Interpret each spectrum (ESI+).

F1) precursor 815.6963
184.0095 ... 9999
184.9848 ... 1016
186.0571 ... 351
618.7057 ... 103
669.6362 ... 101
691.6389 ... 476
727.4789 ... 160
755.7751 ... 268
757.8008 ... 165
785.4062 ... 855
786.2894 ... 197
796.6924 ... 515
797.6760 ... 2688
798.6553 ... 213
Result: Ion formula probably C47H96N2O6P+. A better scan would help confirm this. Some main peaks are unassigned, so the spectrum may be mixed. Retention 1438 s.

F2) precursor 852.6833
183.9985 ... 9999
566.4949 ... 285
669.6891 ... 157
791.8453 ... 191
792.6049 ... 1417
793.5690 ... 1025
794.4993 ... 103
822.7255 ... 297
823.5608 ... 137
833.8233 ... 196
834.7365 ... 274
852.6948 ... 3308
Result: Ion formula probably C50H95NO7P+. A better scan would help confirm this. Retention 1442 s.

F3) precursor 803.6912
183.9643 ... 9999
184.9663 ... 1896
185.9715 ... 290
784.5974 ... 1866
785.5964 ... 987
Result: Ion formula probably C46H94N2O6P+. What was isolated is the M+2 isotope of that ion. Retention 1433 s.

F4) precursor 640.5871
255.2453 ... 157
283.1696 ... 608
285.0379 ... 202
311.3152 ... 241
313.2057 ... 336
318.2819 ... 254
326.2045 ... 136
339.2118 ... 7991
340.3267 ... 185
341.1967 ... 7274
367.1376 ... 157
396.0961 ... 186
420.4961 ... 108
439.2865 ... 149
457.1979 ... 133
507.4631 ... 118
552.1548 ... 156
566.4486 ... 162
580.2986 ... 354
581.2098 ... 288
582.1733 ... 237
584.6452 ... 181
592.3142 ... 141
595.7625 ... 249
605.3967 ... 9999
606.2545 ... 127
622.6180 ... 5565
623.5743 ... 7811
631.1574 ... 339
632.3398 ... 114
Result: Ion formula probably C39H78NO5+. Retention 1451 s.

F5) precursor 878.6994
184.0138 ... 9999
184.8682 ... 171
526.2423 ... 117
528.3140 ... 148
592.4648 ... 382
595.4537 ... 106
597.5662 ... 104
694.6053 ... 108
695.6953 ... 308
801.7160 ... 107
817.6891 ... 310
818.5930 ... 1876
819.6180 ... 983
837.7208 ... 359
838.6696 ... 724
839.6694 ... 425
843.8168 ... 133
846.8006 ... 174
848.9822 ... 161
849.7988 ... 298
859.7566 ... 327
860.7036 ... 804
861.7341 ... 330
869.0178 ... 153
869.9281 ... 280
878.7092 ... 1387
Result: Ion formula probably C52H97NO7P+. A better scan would help confirm this. Retention 1455 s.
Assigned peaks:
- 838.6696 C49H93NO7P+ (loss of C3H4)
- 878.7092 C52H97NO7P+ precursor

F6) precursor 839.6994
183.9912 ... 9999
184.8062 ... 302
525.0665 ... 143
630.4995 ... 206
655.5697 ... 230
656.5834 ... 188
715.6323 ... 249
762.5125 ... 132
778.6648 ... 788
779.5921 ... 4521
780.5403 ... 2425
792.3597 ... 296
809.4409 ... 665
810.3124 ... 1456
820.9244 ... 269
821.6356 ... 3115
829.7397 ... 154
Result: Ion formula probably C49H96N2O6P+. A better scan would help confirm this. Retention 1405 s.

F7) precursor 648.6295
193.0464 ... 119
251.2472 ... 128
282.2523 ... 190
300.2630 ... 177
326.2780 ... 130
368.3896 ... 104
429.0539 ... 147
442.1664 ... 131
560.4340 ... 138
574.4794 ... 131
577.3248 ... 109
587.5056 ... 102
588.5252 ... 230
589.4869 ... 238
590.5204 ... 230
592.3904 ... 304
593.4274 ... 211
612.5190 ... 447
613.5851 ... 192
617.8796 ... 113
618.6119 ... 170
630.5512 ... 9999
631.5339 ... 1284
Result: Composition C42H82NO3+; not identified further. A better scan would help confirm this. Some main peaks are unassigned, so the spectrum may be mixed. Retention 1470 s.

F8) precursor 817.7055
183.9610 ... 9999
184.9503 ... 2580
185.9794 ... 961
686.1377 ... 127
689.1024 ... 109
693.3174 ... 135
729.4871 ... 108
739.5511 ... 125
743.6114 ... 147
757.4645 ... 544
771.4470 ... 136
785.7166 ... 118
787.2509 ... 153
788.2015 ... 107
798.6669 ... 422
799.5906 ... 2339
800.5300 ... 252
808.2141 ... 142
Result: Ion formula probably C47H96N2O6P+. What was isolated is the M+2 isotope of that ion. Retention 1421 s.

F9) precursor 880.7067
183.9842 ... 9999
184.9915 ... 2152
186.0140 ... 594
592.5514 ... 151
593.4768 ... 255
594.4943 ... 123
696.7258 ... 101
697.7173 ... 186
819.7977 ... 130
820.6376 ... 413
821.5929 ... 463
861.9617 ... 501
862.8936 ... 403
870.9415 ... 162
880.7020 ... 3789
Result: Ion formula probably C52H97NO7P+. What was isolated is the M+2 isotope of that ion. Retention 1441 s.

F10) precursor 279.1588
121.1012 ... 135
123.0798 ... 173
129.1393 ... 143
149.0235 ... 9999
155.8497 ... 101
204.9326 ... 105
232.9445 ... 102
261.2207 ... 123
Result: [M+H]+ of C16H22O4; a weak lead is Dibutyl phthalate, CCCCOC(=O)c1ccccc1C(=O)OCCCC or something close to it. Class: Benzene and substituted derivatives. Retention 1467 s.
Structure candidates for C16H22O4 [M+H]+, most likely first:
- Dibutyl phthalate, CCCCOC(=O)c1ccccc1C(=O)OCCCC 61%
- MEHP, CCCCC(CC)COC(=O)c1ccccc1C(=O)O 8%
- Diisobutyl phthalate, CC(C)COC(=O)c1ccccc1C(=O)OCC(C)C 5%
- Octyl hydrogen phthalate, CCCCCCCCOC(=O)c1ccccc1C(=O)O 4%
- none of these 22%
Assigned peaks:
- 149.0235 C8H5O3+

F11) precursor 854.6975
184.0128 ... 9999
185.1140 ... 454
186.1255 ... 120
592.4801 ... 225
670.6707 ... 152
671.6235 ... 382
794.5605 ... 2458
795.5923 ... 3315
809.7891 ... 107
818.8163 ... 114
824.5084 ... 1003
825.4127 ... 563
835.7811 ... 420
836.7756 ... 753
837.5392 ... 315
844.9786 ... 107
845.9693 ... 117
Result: Ion formula probably C50H97NO7P+. A better scan would help confirm this. Retention 1453 s.

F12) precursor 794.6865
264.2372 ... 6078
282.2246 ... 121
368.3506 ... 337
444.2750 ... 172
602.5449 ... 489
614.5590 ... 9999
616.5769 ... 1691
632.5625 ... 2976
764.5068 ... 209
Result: Composition C48H92NO7+; not identified further. A better scan would help confirm this. Retention 1459 s.

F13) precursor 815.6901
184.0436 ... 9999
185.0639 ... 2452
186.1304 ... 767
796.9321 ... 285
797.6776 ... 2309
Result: A weak lead: SM 42:2;O2, C47H93N2O6P, [M+H]+. What was isolated is the M+2 isotope of that ion. Retention 1407 s.

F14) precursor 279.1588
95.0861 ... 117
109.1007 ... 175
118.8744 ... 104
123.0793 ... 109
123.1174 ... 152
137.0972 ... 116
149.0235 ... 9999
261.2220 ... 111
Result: [M+H]+ of C16H22O4; a weak lead is Dibutyl phthalate, CCCCOC(=O)c1ccccc1C(=O)OCCCC or something close to it. Class: Benzene and substituted derivatives. Retention 1441 s.
Structure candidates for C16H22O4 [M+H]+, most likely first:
- Dibutyl phthalate, CCCCOC(=O)c1ccccc1C(=O)OCCCC 52%
- Diisobutyl phthalate, CC(C)COC(=O)c1ccccc1C(=O)OCC(C)C 7%
- MEHP, CCCCC(CC)COC(=O)c1ccccc1C(=O)O 5%
- none of these 36%
Assigned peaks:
- 149.0235 C8H5O3+

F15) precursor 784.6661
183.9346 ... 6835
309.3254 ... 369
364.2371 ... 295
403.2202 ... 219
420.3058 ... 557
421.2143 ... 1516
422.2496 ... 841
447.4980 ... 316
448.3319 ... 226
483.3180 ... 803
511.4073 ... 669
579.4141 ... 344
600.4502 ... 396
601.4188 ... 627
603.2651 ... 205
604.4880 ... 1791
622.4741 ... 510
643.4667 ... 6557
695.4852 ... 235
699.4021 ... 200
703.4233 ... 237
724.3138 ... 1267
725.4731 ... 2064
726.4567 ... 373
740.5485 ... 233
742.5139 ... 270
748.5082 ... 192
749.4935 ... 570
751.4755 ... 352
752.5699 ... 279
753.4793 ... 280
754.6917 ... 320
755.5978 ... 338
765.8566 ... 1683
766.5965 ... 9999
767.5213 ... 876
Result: Ion formula probably C46H90NO8+. A better scan would help confirm this. Some main peaks are unassigned, so the spectrum may be mixed. Retention 1415 s.

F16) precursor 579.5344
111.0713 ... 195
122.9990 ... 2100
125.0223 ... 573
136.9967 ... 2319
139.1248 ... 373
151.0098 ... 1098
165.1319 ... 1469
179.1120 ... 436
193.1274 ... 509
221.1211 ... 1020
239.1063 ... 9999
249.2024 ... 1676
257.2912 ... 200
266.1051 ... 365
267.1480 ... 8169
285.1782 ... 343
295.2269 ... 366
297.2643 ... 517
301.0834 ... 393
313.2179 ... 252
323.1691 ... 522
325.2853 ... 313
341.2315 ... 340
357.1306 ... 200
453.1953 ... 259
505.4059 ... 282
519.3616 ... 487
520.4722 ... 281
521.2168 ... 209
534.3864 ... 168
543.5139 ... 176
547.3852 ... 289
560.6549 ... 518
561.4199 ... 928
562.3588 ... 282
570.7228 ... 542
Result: Composition C37H71O4+; not identified further. A better scan would help confirm this. Retention 1445 s.

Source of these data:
Acquired on: LTQ Velos ETD
Study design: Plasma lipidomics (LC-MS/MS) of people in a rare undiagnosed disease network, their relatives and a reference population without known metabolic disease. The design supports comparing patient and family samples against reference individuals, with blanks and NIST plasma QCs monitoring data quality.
Method: LC-MS/MS lipidomics positive mode
Run type: pooled QC
Project: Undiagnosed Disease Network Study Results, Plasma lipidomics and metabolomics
